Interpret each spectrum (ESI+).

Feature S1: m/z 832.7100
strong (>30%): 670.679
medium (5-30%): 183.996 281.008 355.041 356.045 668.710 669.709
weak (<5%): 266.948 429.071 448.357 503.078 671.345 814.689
Tentative composition C48H96NO9+. What was isolated is the M+2 isotope of that ion. Elutes at 58.2 min.

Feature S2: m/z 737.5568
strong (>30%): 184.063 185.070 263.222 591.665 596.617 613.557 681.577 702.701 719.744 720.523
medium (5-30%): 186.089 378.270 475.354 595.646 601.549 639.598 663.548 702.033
Tentative composition C42H78N2O6P+. This scan alone may not settle the call. Elutes at 58.3 min.

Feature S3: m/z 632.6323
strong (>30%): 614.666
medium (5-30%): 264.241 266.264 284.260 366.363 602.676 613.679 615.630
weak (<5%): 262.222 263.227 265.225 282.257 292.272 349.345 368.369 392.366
The ion is C42H82NO2+. This scan alone may not settle the call. Elutes at 58.3 min.

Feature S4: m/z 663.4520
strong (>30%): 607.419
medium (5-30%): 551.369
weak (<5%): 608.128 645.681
The ion is C42H64O4P+. This scan alone may not settle the call. Much of the strong signal is not assigned to this ion. Elutes at 58.5 min.

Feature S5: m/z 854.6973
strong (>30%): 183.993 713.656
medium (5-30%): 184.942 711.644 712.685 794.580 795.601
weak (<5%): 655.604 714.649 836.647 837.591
Tentative composition C50H97NO7P+. This scan alone may not settle the call. Elutes at 58.7 min.
Peak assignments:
- 713.656: C44H90O4P+ (C6H7NO3 lost)

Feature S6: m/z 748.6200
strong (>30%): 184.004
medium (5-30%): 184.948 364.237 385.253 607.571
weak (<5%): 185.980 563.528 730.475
Tentative composition C42H87NO7P+. This scan alone may not settle the call. Elutes at 58.8 min.

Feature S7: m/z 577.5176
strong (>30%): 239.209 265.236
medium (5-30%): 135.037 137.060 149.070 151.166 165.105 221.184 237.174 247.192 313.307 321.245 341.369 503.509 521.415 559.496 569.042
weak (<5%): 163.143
The ion is C37H69O4+. This scan alone may not settle the call. Elutes at 58.9 min.

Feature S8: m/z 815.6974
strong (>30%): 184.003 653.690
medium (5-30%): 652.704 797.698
Tentative composition C47H96N2O6P+. Elutes at 58.9 min.

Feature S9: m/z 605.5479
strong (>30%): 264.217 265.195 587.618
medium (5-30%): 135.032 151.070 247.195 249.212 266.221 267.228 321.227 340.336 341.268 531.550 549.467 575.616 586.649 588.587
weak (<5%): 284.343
Tentative composition C39H73O4+. This scan alone may not settle the call. Elutes at 58.9 min.

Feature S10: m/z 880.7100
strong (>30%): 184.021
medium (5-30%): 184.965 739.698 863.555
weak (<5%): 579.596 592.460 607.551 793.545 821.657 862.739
Tentative composition C52H99NO7P+. Much of the strong signal is not assigned to this ion. Elutes at 58.9 min.

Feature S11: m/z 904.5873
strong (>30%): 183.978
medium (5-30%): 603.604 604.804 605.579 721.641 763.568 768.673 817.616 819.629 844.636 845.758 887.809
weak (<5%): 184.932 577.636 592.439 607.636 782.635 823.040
Tentative composition C47H87NO13P+. Likely class: Glycerophospholipids. Elutes at 59.0 min.
Peak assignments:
- 592.439: C31H62NO9+
- 603.604: C41H79O2+
- 763.568: C45H79O9+ (C2H8NO4P lost)

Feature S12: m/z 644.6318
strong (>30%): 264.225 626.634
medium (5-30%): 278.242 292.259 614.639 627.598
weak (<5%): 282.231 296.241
Tentative composition C43H82NO2+. This scan alone may not settle the call. Much of the strong signal is not assigned to this ion. Elutes at 59.0 min.

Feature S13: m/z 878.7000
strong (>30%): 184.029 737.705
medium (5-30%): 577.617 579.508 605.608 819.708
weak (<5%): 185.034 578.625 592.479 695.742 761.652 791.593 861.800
Tentative composition C49H98N3NaO6P+. This ion alone may not settle the call. Elutes at 59.0 min.
Peak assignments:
- 819.708: C48H97N2NaO4P+ (CHNO2 lost)

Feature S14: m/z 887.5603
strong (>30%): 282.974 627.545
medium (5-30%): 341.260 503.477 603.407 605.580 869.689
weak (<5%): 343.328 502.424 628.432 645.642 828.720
A weak lead: PI 38:4, C47H83O13P, [M+H]+. This scan alone may not settle the call. Elutes at 59.1 min.
Peak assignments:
- 603.407: C32H59O10+
- 627.545: C38H76O4P+

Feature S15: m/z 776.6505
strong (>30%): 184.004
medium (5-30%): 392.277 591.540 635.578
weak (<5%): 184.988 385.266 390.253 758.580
The ion is C44H91NO7P+. This scan alone may not settle the call. Elutes at 59.3 min.

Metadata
Sample origin: Homo sapiens
Instrument: LTQ Orbitrap Velos
Preparation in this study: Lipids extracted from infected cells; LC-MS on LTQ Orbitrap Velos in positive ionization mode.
Strain: 2B4
Material: cells
Time: 72 h post-infection
Treatment: icSARS-CoV infection
Dose: MOI 5
Method: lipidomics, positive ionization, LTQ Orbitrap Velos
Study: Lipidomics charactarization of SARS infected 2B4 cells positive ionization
Keywords: proteomics
